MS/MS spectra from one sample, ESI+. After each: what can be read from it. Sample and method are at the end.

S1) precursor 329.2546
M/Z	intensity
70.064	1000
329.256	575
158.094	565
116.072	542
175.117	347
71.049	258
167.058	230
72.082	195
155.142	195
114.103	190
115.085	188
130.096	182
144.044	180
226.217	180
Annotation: Tentatively C10:0 N-Acyl Arginine, CCCCCCCCCC(=O)NC(CCCNC(=N)N)C(=O)O or a related isomer (C16H32N4O3, [M+H]+). This structure is predicted, not taken from a compound database. Likely class: Carboxylic acids and derivatives. It comes off at 11.1 min.
Candidates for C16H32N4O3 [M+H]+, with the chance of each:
- C10:0 N-Acyl Arginine, CCCCCCCCCC(=O)NC(CCCNC(=N)N)C(=O)O (in silico), p=0.74
- not listed, p=0.26
Assigned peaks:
- 70.064 = C4H8N+
- 71.049 = C4H7O+
- 114.103 = C5H12N3+
- 144.044 = C9H6NO+
- 167.058 = C8H9NO3+•
- 226.217 = C14H28NO+
- 329.256 = C16H33N4O3+ precursor

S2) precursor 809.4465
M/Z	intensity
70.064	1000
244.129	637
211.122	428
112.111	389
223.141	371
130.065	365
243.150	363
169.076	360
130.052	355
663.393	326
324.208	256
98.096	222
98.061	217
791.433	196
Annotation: Small ions: 130.065 C9H8N+, 98.096 C6H12N+. Often a marker: 130.065 (indole methylene); isomers are possible. It comes off at 11.1 min.

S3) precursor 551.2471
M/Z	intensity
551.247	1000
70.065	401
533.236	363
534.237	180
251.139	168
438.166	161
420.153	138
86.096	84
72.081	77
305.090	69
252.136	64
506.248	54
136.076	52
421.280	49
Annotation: Precursor loses H2O to 533.236. Small ions: 136.076 C8H10NO+, 86.096 C5H12N+, 72.081 C4H10N+, 70.065 C4H8N+. Often a marker: 86.096 (leucine or isoleucine immonium), 70.065 (proline immonium); isomers are possible. It comes off at 11.0 min.

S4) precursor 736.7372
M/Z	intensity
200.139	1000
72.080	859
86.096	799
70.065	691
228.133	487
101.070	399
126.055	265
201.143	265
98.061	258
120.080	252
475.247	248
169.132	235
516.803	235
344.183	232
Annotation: Small ions: 126.055 C6H8NO2+, 101.070 C4H9N2O+, 72.080 C4H10N+, 70.065 C4H8N+. Often a marker: 70.065 (proline immonium); isomers are possible. It comes off at 11.1 min.

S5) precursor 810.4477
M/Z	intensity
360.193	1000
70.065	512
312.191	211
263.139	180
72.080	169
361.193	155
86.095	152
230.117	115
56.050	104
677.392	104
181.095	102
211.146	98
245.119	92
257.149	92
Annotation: Small ions: 70.065 C4H8N+, 56.050 C3H6N+. Often a marker: 70.065 (proline immonium); isomers are possible. It comes off at 11.0 min.

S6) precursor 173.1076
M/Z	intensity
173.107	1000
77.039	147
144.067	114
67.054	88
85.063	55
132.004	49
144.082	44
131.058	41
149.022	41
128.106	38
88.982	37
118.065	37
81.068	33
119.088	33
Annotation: Best ion formula, uncertain: C11H13N2+. It comes off at 11.1 min.

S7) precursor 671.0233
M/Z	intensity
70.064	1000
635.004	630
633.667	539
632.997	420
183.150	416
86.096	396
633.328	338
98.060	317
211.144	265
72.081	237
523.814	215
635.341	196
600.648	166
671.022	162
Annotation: Precursor loses 2 H2O to 635.004. Small ions: 98.060 C5H8NO+, 86.096 C5H12N+, 72.081 C4H10N+. Often a marker: 86.096 (leucine or isoleucine immonium); isomers are possible. It comes off at 11.0 min.

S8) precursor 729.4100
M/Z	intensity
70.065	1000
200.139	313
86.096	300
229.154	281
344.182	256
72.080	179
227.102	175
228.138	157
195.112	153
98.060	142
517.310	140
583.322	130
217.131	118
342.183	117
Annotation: Small ions: 98.060 C5H8NO+, 72.080 C4H10N+, 70.065 C4H8N+. Often a marker: 70.065 (proline immonium); isomers are possible. It comes off at 11.1 min.

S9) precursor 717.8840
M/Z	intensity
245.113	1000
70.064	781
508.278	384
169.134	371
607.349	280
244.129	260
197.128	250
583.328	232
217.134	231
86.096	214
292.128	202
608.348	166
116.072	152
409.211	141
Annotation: Small ions: 169.134 C9H17N2O+. It comes off at 11.0 min.

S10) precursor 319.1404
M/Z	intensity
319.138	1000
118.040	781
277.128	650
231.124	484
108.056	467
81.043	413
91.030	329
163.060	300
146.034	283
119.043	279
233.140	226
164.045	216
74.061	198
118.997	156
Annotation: Precursor loses C3H2O3 to 233.140. Small ions: 146.034 C7H4N3O+, 118.040 C6H4N3+. It comes off at 11.0 min.

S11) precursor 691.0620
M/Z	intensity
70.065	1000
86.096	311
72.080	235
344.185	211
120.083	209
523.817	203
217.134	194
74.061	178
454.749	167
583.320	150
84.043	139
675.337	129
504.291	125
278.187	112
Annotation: Small ions: 86.096 C5H12N+, 70.065 C4H8N+. Often a marker: 86.096 (leucine or isoleucine immonium), 70.065 (proline immonium); isomers are possible. It comes off at 11.2 min.

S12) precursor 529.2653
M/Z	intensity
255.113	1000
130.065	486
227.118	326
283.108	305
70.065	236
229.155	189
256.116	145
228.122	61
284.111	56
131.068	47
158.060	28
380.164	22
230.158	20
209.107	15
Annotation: Small ions: 130.065 C9H8N+, 70.065 C4H8N+. Often a marker: 130.065 (indole methylene), 70.065 (proline immonium); isomers are possible. It comes off at 11.1 min.

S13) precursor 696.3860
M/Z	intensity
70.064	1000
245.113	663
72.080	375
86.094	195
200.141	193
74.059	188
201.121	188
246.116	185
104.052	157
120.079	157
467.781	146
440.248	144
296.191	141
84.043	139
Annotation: Small ions: 72.080 C4H10N+. It comes off at 11.1 min.

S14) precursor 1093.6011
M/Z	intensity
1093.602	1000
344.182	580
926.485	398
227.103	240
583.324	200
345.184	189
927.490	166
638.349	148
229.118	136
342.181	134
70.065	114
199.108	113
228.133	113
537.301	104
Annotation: Small ions: 70.065 C4H8N+. Often a marker: 70.065 (proline immonium); isomers are possible. It comes off at 11.1 min.

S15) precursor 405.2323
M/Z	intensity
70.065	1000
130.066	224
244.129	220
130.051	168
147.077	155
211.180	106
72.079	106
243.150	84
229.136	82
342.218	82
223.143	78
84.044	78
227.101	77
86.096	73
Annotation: Small ions: 147.077 C5H11N2O3+, 130.066 C9H8N+, 84.044 C4H6NO+, 70.065 C4H8N+. Often a marker: 130.066 (indole methylene), 70.065 (proline immonium); isomers are possible. It comes off at 11.1 min.

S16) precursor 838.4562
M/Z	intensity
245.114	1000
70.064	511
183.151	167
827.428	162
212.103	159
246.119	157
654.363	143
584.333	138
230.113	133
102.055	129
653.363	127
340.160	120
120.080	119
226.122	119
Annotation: Small ions: 102.055 C4H8NO2+. It comes off at 11.0 min.

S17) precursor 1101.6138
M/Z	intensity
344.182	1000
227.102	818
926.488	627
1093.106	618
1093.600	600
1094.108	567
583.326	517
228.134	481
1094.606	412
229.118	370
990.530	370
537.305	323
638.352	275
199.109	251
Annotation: No confident match or formula. It comes off at 11.1 min.

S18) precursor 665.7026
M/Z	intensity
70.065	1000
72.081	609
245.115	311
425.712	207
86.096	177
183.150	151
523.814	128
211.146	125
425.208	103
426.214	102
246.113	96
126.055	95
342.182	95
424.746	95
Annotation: Small ions: 126.055 C6H8NO2+, 86.096 C5H12N+, 72.081 C4H10N+, 70.065 C4H8N+. Often a marker: 86.096 (leucine or isoleucine immonium), 70.065 (proline immonium); isomers are possible. It comes off at 10.9 min.

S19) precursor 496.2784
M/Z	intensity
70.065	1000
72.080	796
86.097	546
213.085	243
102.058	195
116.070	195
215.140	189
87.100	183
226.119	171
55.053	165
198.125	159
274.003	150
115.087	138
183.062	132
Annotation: Small ions: 116.070 C5H10NO2+, 115.087 C5H11N2O+, 70.065 C4H8N+. Often a marker: 70.065 (proline immonium); isomers are possible. It comes off at 11.1 min.

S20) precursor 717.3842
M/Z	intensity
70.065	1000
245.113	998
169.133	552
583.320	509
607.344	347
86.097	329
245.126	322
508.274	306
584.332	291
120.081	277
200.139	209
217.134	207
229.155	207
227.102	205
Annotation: Small ions: 120.081 C8H10N+, 86.097 C5H12N+, 70.065 C4H8N+. Often a marker: 120.081 (phenylalanine immonium), 86.097 (leucine or isoleucine immonium), 70.065 (proline immonium); isomers are possible. It comes off at 11.0 min.

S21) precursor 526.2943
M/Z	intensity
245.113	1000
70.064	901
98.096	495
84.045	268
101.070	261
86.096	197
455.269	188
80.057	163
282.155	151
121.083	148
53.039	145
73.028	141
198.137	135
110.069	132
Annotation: Small ions: 98.096 C6H12N+, 86.096 C5H12N+, 84.045 C4H6NO+, 73.028 C3H5O2+, 53.039 C4H5+. Often a marker: 86.096 (leucine or isoleucine immonium), 84.045 (glutamate or glutamine fragment); isomers are possible. It comes off at 11.0 min.

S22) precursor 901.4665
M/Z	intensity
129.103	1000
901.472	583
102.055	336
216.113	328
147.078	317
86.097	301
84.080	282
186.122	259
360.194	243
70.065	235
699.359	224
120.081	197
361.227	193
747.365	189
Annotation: Small ions: 129.103 C6H13N2O+, 120.081 C8H10N+, 102.055 C4H8NO2+, 86.097 C5H12N+, 84.080 C5H10N+, 70.065 C4H8N+. Often a marker: 120.081 (phenylalanine immonium), 86.097 (leucine or isoleucine immonium), 84.080 (lysine or pipecolate immonium); isomers are possible. It comes off at 10.9 min.

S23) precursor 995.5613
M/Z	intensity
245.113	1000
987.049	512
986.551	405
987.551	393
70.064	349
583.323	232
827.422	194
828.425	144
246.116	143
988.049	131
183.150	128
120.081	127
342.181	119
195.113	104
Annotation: Small ions: 120.081 C8H10N+. It comes off at 11.0 min.

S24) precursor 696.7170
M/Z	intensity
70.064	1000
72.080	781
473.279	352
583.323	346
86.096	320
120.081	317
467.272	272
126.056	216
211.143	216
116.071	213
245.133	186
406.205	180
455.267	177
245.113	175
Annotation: Small ions: 120.081 C8H10N+, 116.071 C5H10NO2+, 86.096 C5H12N+. Often a marker: 120.081 (phenylalanine immonium), 86.096 (leucine or isoleucine immonium); isomers are possible. It comes off at 11.1 min.

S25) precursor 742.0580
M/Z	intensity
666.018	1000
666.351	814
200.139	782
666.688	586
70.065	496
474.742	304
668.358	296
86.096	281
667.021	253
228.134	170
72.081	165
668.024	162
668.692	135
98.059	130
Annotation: Small ions: 72.081 C4H10N+, 70.065 C4H8N+. Often a marker: 70.065 (proline immonium); isomers are possible. It comes off at 11.2 min.

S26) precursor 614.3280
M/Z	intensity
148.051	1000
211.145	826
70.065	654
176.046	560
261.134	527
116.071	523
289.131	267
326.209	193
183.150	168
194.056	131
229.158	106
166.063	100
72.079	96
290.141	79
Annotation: Small ions: 116.071 C5H10NO2+, 70.065 C4H8N+. Often a marker: 70.065 (proline immonium); isomers are possible. It comes off at 11.1 min.

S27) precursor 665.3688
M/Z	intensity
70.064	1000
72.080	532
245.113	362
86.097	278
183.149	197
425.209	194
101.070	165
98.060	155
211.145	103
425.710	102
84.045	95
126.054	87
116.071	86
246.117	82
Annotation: Small ions: 116.071 C5H10NO2+, 86.097 C5H12N+, 84.045 C4H6NO+, 72.080 C4H10N+. Often a marker: 86.097 (leucine or isoleucine immonium); isomers are possible. It comes off at 10.9 min.

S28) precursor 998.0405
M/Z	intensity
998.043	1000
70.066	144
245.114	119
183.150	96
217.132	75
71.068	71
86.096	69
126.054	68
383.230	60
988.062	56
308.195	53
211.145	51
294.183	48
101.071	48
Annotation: Small ions: 101.071 C4H9N2O+, 86.096 C5H12N+, 70.066 C4H8N+. Often a marker: 86.096 (leucine or isoleucine immonium), 70.066 (proline immonium); isomers are possible. It comes off at 10.9 min.

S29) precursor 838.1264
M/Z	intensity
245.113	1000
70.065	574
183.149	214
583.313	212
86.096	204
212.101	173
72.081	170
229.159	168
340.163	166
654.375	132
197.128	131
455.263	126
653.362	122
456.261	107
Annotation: Best ion formula, uncertain: C24H39N7O18P3S+. This scan alone may not settle the call. It comes off at 11.0 min.
Assigned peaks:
- 70.065 = C4H8N+
- 72.081 = C4H10N+
- 86.096 = C5H12N+

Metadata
Source: Pseudomonas aeruginosa
Acquired on: timsTOF Pro
Medium: LB medium
Material: bacterial cell pellet
Method: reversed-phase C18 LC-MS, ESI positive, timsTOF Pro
Strain: isolate CH2690
Time: grown to OD600 about 2
Extract: methanol
Dataset: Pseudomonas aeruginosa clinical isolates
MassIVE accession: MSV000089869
